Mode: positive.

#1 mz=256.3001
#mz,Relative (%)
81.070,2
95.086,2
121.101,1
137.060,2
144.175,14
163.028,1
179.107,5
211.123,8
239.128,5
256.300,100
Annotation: Ion formula probably C17H38N+. Elutes at 9.5 min.

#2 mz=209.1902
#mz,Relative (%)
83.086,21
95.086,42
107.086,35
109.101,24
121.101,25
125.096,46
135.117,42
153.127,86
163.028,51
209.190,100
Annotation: Precursor loses C4H8 to 153.127. Ion formula C14H25O+; adduct and structure open. Estimated probability 1.00. Elutes at 9.5 min.
Ranked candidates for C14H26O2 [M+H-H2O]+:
- 2,4,7,9-Tetramethyl-5-decyne-4,7-diol, CC(C)CC(C)(O)C#CC(C)(O)CC(C)C: 30%
- other: 70%

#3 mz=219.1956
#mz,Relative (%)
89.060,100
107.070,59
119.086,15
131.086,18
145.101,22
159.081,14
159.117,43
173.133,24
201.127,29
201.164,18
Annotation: Ion C12H27O3+, likely [M+H]+ of C12H26O3; structure open. Elutes at 9.5 min.

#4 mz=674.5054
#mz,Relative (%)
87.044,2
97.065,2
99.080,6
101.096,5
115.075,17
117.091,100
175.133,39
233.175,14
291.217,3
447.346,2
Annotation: Likely PPG (11), CC(O)COC(C)COC(C)COC(C)COC(C)COC(C)COC(C)COC(C)COC(C)COC(C)COC(C)CO (C33H68O12, [M+NH4]+). Likely class: Organooxygen compounds. Estimated probability 0.71. Elutes at 9.6 min.
Ranked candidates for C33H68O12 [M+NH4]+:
- PPG (11), CC(O)COC(C)COC(C)COC(C)COC(C)COC(C)COC(C)COC(C)COC(C)COC(C)COC(C)CO: 71%
- other: 29%

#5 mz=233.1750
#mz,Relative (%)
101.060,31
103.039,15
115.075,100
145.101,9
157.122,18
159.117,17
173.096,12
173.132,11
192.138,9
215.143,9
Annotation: Ion C12H25O4+, likely [M+H]+ of C12H24O4; structure open. Estimated probability 0.87. Elutes at 9.6 min.

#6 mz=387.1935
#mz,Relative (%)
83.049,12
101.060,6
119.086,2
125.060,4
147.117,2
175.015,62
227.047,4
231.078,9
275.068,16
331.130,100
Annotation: Precursor loses C4H8 to 331.130. Ion formula probably C21H27N2O5+. Elutes at 9.6 min.

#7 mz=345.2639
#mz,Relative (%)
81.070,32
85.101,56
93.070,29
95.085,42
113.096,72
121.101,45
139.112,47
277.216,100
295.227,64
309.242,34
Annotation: Precursor loses 2 H2O to 309.242. Fragments: 295.227 C18H31O3+, 277.216 C18H29O2+, 113.096 C7H13O+, 85.101 C6H13+. A weak lead: FA 18:1;O3 methyl ester, C19H36O5, [M+H]+. Estimated probability 0.54. Elutes at 9.6 min.

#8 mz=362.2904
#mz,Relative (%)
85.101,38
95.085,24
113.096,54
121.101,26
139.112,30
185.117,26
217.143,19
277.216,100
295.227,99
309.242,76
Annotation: A weak lead: FA 18:1;O3 methyl ester, C19H36O5, [M+NH4]+. Estimated probability 0.56. Elutes at 9.6 min.

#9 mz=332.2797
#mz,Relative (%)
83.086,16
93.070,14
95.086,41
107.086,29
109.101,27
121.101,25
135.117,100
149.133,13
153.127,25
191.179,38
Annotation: Ion C18H38NO4+, likely [M+NH4]+ of C18H34O4; structure open. Estimated probability 0.89. Elutes at 9.7 min.
Ranked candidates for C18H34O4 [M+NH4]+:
- CC(C)CC(C)(C#CC(C)(CC(C)C)OCCO)OCCO: 29%
- other: 71%

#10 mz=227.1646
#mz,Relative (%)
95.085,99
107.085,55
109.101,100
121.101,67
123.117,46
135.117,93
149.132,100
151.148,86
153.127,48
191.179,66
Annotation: [M+H]+ of C13H22O3; a weak lead is Methyl dihydrojasmonate, CCCCCC1C(=O)CCC1CC(=O)OC or something close to it. Estimated probability 0.50. Elutes at 9.7 min.
Ranked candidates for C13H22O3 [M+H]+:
- Methyl dihydrojasmonate, CCCCCC1C(=O)CCC1CC(=O)OC: 44%
- other: 56%

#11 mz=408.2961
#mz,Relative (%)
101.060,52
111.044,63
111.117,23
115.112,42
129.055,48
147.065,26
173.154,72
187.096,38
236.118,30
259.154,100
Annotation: Ion formula probably C20H42NO7+. Another ion of the same compound would help confirm this. Estimated probability 0.80. Elutes at 9.8 min.

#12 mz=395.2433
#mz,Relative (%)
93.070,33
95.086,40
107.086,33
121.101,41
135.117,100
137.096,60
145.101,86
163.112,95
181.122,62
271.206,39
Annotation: Peaks explained: 181.122 C11H17O2+, 163.112 C11H15O+, 145.101 C11H13+, 137.096 C9H13O+, 135.117 C10H15+, 121.101 C9H13+. Ion C22H35O6+, likely [M+H]+ of C22H34O6; structure open. Estimated probability 0.86. Elutes at 9.8 min.

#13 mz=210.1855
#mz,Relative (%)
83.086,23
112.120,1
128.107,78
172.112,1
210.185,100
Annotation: Ion C13H24NO+, likely [M+H]+ of C13H23NO; structure open. Estimated probability 0.85. Elutes at 9.8 min.
Ranked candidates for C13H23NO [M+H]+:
- N,N-dicyclohexylformamide, O=CN(C1CCCCC1)C1CCCCC1: 5%
- N-cyclohexylcyclohexanecarboxamide, O=C(NC1CCCCC1)C1CCCCC1: 5%
- other: 90%

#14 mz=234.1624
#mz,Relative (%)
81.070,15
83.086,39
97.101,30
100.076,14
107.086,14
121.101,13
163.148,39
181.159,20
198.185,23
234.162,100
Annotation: Precursor loses HCl to 198.185. Fragments: 198.185 C12H24NO+, 97.101 C7H13+, 83.086 C6H11+. Ion formula probably C12H25ClNO+. Estimated probability 0.79. Elutes at 9.8 min.

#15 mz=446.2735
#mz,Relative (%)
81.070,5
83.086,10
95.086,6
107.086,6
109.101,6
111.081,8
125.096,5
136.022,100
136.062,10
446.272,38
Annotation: Fragments with one fitting formula: 136.062 C5H6N5+, 111.081 C7H11O+, 107.086 C8H11+, 95.086 C7H11+, 83.086 C6H11+. Ranked ion formulas (unconfirmed): C26H40NO3S+ (91% of fragment height). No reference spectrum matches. Elutes at 9.8 min.

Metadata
Source given for the study: environmental samples
Acquired on: Q Exactive
Study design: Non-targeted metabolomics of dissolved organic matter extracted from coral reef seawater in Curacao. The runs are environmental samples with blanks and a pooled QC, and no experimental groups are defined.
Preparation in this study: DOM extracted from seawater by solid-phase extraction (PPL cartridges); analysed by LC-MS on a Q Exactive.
Run details: material: coral reef seawater dissolved organic matter; setting: coral reef; method: Q Exactive LC-MS; extract: solid-phase extraction (PPL)
Project: DOM - Curacao Coral Reef
Keywords: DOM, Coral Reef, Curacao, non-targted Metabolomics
